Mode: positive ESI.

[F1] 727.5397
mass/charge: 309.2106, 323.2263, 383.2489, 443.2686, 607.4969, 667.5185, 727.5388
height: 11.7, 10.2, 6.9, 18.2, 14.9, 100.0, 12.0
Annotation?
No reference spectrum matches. Candidate ion formulas, none certain: C40H76N2O7P+ (100% of fragment height). Mass differences fit C2H4O2 to 667.5185. Eluted at 189 s.

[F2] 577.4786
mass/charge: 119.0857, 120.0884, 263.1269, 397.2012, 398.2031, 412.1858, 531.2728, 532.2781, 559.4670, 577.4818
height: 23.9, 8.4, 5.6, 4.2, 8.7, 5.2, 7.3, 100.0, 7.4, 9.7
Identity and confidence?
Ion formula probably C36H65O5+. This scan alone may not settle the call. Some main peaks are unassigned, so the spectrum may be mixed. Eluted at 177 s.

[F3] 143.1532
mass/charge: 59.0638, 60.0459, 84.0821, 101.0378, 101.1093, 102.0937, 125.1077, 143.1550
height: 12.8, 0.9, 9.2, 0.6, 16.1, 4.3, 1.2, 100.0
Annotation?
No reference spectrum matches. Formula: undetermined. Eluted at 179 s.

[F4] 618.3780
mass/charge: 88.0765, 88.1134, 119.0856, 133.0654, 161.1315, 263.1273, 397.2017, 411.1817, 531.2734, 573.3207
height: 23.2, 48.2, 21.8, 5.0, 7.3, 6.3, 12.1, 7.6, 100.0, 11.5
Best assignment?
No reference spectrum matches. Candidate ion formulas, none certain: C38H52NO6+ (88% of fragment height). Mass differences fit C2H7N to 573.3207. Small ions: 119.0856 C9H11+, 88.1134 C5H14N+, 88.0765 C4H10NO+. Eluted at 181 s.

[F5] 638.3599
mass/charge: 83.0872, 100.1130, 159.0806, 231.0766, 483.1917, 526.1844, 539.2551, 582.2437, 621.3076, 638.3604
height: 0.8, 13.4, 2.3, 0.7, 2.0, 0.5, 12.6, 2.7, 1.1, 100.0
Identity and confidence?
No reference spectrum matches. Candidate ion formulas, none certain: C37H53NO6P+ (72% of fragment height). Small ions: 100.1130 C6H14N+. Eluted at 173 s.

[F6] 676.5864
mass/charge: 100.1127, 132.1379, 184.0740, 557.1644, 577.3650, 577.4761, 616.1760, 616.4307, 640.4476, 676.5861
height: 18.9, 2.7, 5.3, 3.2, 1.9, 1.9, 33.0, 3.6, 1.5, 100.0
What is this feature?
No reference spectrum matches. Formula: undetermined. Small ions: 132.1379 C7H18NO+, 100.1127 C6H14N+. Eluted at 178 s.

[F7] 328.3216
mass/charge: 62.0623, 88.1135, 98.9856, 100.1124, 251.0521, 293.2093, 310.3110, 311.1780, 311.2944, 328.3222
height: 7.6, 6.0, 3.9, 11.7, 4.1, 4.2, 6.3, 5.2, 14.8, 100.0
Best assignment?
[M+H]+ of C20H41NO2; a weak lead is NAE 18:0, CCCCCCCCCCCCCCCCCC(=O)NCCO or something close to it. Eluted at 194 s.

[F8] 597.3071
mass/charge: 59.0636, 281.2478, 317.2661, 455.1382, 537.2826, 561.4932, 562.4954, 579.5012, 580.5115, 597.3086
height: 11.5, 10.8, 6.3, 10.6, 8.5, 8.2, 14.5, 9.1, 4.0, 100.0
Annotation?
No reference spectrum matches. Formula: undetermined. Eluted at 175 s.

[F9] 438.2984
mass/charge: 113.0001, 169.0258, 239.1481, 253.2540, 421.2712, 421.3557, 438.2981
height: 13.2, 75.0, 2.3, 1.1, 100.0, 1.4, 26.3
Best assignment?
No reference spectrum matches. Candidate ion formulas, none certain: C21H45NO6P+ (95% of fragment height). If C21H45NO6P+: main product ions: 421.2712 C21H42O6P+, 169.0258 C4H10O5P+, 113.0001 CH6O4P+. Mass differences fit NH3 to 421.2712. Eluted at 195 s.

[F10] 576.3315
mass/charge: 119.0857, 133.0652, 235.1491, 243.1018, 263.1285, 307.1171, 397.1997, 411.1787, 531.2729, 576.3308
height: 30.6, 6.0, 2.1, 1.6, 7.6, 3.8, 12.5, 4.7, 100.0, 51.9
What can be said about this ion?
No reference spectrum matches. Candidate ion formulas, none certain: C35H46NO6+ (94% of fragment height); C28H51NO9P+ (94% of fragment height). Mass differences fit C2H7N to 531.2729. Small ions: 119.0857 C9H11+. Eluted at 180 s.

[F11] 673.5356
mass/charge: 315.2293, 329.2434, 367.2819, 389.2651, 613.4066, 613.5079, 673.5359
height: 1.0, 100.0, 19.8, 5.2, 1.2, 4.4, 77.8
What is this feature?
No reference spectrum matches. Candidate ion formulas, none certain: C37H73N2O8+ (95% of fragment height). Eluted at 188 s.

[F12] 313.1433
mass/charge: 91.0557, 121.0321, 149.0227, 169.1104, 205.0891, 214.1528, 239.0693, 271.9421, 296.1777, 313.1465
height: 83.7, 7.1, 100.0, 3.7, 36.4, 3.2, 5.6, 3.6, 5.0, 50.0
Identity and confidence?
Composition C19H21O4+; not identified further. This scan alone may not settle the call. Eluted at 174 s.

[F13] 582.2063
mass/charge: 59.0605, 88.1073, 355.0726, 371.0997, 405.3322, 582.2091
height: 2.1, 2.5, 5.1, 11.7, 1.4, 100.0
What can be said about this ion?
Likely siloxane background ion. This scan alone may not settle the call. Eluted at 180 s.

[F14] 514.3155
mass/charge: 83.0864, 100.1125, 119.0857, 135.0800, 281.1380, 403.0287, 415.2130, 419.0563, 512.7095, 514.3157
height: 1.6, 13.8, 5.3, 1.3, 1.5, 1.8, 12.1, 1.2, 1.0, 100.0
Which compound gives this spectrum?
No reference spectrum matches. Candidate ion formulas, none certain: C30H44NO6+ (76% of fragment height). Small ions: 119.0857 C9H11+, 100.1125 C6H14N+, 83.0864 C6H11+. Eluted at 172 s.

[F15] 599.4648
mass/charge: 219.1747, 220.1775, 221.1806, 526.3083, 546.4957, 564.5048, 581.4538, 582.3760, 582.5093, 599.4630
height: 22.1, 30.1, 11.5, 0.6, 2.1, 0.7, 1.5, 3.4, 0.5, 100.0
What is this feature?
Ion formula probably C36H64NaO5+. This ion alone may not settle the call. Eluted at 188 s.

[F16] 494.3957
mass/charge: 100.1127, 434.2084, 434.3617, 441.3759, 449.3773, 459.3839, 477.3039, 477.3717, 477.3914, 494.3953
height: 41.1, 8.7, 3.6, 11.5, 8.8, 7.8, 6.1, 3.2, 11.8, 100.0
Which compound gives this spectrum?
Ion formula probably C28H52N3O4+. Eluted at 183 s.
Peak assignments: m/z 100.1127 C6H14N+; m/z 434.3617 C27H48NO3+ (loss of CH4N2O); m/z 449.3773 C27H49N2O3+ (loss of CH3NO); m/z 477.3717 C28H49N2O4+ (loss of NH3); m/z 494.3953 C28H52N3O4+ (precursor)

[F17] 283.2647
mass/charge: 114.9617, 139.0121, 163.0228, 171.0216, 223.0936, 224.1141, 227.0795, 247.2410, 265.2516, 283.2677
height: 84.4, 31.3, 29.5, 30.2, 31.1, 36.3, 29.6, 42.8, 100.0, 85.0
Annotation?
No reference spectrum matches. Formula: undetermined. Eluted at 179 s.

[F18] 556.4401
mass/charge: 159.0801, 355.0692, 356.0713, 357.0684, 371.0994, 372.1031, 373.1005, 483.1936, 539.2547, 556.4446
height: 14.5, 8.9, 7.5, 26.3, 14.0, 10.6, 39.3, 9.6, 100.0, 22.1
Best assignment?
Ion formula probably C28H62NO9+. Some main peaks are unassigned, so the spectrum may be mixed. Eluted at 175 s.

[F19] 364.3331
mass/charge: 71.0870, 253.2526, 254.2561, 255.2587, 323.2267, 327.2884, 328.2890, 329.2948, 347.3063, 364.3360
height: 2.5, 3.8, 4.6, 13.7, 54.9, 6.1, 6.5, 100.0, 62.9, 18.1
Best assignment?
Ion formula probably C20H47NO2P+. This ion alone may not settle the call. Eluted at 189 s.
Peak assignments: m/z 347.3063 C20H44O2P+ (loss of NH3); m/z 364.3360 C20H47NO2P+ (precursor)

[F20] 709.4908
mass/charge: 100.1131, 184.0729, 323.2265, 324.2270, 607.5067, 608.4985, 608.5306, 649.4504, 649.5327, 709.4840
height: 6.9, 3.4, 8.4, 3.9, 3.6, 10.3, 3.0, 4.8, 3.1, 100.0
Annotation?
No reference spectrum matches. Formula: undetermined. Small ions: 100.1131 C6H14N+. Eluted at 183 s.

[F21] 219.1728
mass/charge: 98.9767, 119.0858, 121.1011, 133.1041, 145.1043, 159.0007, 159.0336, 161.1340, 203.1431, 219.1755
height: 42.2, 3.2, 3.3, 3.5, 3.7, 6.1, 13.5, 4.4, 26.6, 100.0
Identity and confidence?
Ion formula probably C15H23O+. This scan alone may not settle the call. Eluted at 189 s.

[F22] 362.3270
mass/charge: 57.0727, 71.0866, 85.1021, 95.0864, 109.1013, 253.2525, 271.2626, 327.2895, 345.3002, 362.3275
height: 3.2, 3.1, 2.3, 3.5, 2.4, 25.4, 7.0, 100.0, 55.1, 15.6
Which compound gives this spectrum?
Probably MG 17:0, C20H40O4, as [M+NH4]+. Eluted at 184 s.
Peak assignments: m/z 253.2525 C17H33O+; m/z 271.2626 C17H35O2+ (loss of C3H9NO2); m/z 327.2895 C20H39O3+ (loss of H2O + NH3); m/z 345.3002 C20H41O4+ (loss of NH3); m/z 362.3275 C20H44NO4+ (precursor)

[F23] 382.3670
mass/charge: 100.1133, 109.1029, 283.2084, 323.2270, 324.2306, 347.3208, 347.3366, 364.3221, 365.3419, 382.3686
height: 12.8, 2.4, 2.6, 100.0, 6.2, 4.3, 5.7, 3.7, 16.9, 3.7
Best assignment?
Ion formula probably C24H48NO2+. Eluted at 185 s.

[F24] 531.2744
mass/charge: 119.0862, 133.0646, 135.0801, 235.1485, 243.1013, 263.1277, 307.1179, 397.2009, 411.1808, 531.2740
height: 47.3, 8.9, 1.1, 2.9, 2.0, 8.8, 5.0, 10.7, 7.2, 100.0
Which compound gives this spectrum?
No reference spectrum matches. Candidate ion formulas, none certain: C33H39O6+ (95% of fragment height). Small ions: 119.0862 C9H11+. Eluted at 180 s.

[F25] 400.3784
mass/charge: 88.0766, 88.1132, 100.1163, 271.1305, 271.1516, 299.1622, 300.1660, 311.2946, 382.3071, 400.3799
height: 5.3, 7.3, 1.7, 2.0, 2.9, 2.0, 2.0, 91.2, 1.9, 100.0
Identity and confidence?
Ion formula probably C24H50NO3+. Eluted at 176 s.
Structure candidates for C24H50NO3 [M]+, most likely first: 14% 2-hydroxyethyl-dimethyl-(2-octadecanoyloxyethyl)azanium, CCCCCCCCCCCCCCCCCC(=O)OCC[N+](C)(C)CCO; 86% something else
Peak assignments: m/z 88.0766 C4H10NO+; m/z 88.1132 C5H14N+; m/z 311.2946 C20H39O2+ (loss of C4H11NO); m/z 400.3799 C24H50NO3+ (precursor)

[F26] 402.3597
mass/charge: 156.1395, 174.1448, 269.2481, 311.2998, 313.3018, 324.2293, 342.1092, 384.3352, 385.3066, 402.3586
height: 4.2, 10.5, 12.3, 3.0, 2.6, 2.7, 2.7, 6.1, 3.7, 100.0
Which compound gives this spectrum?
Ion formula probably C23H48NO4+. This scan alone may not settle the call. Eluted at 185 s.

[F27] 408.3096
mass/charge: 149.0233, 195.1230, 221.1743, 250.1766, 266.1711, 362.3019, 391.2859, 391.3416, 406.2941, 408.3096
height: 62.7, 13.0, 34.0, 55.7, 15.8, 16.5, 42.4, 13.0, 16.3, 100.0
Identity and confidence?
Ion C24H42NO4+, likely [M+NH4]+ of C24H38O4; structure open. Likely class: Benzene and substituted derivatives. Eluted at 182 s.
Structure candidates for C24H38O4 [M+NH4]+, most likely first: 30% Bis(2-ethylhexyl) terephthalate, CCCCC(CC)COC(=O)c1ccc(C(=O)OCC(CC)CCCC)cc1; 9% bis(2-ethylhexyl) benzene-1,3-dicarboxylate, CCCCC(CC)COC(=O)c1cccc(C(=O)OCC(CC)CCCC)c1; 6% dioctyl benzene-1,4-dicarboxylate, CCCCCCCCOC(=O)c1ccc(C(=O)OCCCCCCCC)cc1; 4% bis(6-methylheptyl) benzene-1,3-dicarboxylate, CC(C)CCCCCOC(=O)c1cccc(C(=O)OCCCCCC(C)C)c1; 4% dioctyl benzene-1,3-dicarboxylate, CCCCCCCCOC(=O)c1cccc(C(=O)OCCCCCCCC)c1; 47% something else
Peak assignments: m/z 149.0233 C8H5O3+; m/z 221.1743 C11H25O4+; m/z 391.2859 C24H39O4+ (loss of NH3); m/z 408.3096 C24H42NO4+ (precursor)

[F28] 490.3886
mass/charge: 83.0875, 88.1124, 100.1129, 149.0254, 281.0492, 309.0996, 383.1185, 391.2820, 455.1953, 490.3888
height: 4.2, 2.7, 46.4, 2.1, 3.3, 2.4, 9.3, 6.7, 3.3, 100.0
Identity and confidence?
Ion formula probably C30H52NO4+. This scan alone may not settle the call. Eluted at 177 s.
Peak assignments: m/z 88.1124 C5H14N+; m/z 100.1129 C6H14N+; m/z 391.2820 C24H39O4+ (loss of C6H13N); m/z 490.3888 C30H52NO4+ (precursor)

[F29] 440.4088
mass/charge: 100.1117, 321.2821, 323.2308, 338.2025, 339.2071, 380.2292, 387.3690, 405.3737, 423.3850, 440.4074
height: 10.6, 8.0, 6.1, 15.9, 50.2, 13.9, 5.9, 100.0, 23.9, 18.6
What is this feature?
Ion formula probably C27H54NO3+. This scan alone may not settle the call. Eluted at 185 s.
Peak assignments: m/z 100.1117 C6H14N+; m/z 405.3737 C27H49O2+ (loss of H2O + NH3); m/z 423.3850 C27H51O3+ (loss of NH3); m/z 440.4074 C27H54NO3+ (precursor)

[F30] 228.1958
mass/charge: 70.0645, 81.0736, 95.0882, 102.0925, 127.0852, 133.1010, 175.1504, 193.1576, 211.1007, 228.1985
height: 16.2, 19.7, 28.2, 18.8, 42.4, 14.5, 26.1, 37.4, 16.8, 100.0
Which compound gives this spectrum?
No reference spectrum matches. Formula: undetermined. Small ions: 102.0925 C5H12NO+, 70.0645 C4H8N+. Often a marker: 70.0645 (proline immonium); isomers are possible. Eluted at 184 s.

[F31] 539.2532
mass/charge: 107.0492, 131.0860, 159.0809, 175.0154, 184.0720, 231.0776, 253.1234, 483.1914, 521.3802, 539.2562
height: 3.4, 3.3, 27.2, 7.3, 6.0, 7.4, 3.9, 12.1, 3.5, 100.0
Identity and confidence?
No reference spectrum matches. Formula: undetermined. Mass differences fit C4H8 to 483.1914. Small ions: 131.0860 C10H11+. Eluted at 172 s.

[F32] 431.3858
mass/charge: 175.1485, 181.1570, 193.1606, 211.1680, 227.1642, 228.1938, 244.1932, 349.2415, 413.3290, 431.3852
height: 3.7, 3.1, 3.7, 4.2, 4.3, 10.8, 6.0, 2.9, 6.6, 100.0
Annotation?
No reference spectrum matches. Formula: undetermined. Eluted at 197 s.

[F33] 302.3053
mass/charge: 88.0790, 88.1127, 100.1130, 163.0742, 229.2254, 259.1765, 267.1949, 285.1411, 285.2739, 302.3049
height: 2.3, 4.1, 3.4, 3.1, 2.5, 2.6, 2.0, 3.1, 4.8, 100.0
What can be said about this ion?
Composition C18H40NO2+; not identified further. Eluted at 184 s.

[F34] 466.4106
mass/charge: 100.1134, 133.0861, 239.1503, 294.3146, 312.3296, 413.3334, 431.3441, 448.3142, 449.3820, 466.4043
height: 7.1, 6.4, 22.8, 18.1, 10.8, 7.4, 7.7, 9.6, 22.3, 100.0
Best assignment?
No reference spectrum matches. Formula: undetermined. Mass differences fit NH3 to 449.3820. Small ions: 100.1134 C6H14N+. Eluted at 176 s.

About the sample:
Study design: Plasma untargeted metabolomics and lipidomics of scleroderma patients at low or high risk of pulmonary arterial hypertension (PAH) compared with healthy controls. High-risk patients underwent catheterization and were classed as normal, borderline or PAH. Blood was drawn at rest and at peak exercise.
Run type: pooled QC
Method: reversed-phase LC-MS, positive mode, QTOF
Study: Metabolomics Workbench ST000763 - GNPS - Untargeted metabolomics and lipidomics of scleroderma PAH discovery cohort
